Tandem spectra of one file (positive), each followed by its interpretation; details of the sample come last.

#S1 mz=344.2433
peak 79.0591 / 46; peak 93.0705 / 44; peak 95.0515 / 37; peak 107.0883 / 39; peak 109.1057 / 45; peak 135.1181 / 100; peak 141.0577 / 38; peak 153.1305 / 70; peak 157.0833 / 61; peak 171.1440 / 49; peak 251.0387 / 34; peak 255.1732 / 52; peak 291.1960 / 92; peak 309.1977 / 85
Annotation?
Fragments with one fitting formula: 135.1181 C10H15+, 93.0705 C7H9+. Retention time: 20.9 min.

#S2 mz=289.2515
peak 67.0544 / 15 (C5H7+); peak 77.0387 / 40 (C6H5+); peak 81.0692 / 40 (C6H9+); peak 91.0565 / 39; peak 93.0695 / 100 (C7H9+); peak 105.0724 / 35; peak 107.0862 / 18 (C8H11+); peak 121.1044 / 23; peak 135.1189 / 24; peak 137.1004 / 16; peak 147.1201 / 39; peak 173.1322 / 27 (C13H17+); peak 215.1871 / 20; peak 289.2556 / 29 (C20H33O+ precursor)
Identity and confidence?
The ion is C20H33O+. This scan alone may not settle the call. Retention time: 21.0 min.

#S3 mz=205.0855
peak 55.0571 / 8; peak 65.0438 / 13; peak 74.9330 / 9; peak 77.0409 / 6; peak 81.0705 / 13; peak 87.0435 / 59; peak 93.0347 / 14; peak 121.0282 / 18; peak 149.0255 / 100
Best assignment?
The ion is C12H13O3+. This scan alone may not settle the call. Much of the strong signal is not assigned to this ion. Retention time: 21.0 min.

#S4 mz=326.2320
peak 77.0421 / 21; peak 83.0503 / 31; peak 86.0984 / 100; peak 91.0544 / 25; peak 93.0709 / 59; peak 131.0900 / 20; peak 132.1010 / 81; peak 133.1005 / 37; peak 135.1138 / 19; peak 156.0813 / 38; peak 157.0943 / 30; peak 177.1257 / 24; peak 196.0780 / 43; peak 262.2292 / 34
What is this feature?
Ion C18H32NO4+, likely [M+H]+ of C18H31NO4; structure open. Retention time: 21.0 min.

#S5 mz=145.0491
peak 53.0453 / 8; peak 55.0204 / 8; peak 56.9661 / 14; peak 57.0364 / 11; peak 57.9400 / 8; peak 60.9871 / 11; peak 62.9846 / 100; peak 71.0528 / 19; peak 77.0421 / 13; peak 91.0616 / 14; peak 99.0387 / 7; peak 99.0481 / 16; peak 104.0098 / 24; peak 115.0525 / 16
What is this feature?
Ion formula probably C6H9O4+. Much of the strong signal is not assigned to this ion. Retention time: 20.9 min.

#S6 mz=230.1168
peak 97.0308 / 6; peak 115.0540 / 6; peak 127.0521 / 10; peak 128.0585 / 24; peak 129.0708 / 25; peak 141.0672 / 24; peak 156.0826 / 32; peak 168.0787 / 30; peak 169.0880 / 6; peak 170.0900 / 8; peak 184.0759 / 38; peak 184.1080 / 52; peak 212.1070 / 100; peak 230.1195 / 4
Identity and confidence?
Precursor loses H2O to 212.1070, C2H6O to 184.0759. Fragments with one fitting formula: 129.0708 C10H9+, 115.0540 C9H7+. Retention time: 20.9 min.

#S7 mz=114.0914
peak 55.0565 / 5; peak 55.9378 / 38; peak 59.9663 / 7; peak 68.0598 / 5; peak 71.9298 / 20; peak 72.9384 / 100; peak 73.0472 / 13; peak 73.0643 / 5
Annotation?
Ion formula probably C6H12NO+. This ion alone may not settle the call. Much of the strong signal is not assigned to this ion. Retention time: 21.0 min.

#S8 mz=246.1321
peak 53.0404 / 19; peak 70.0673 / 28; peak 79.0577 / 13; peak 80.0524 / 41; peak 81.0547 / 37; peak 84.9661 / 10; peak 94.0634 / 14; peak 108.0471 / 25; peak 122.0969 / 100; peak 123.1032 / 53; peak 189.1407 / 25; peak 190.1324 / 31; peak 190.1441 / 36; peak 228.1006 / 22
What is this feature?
Fragments with one fitting formula: 122.0969 C8H12N+. Retention time: 20.9 min.

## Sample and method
Source given for the study: vinegar
Instrument: Agilent 5977B,  TripleTOF5600
Sample: material: commercial vinegar
Project: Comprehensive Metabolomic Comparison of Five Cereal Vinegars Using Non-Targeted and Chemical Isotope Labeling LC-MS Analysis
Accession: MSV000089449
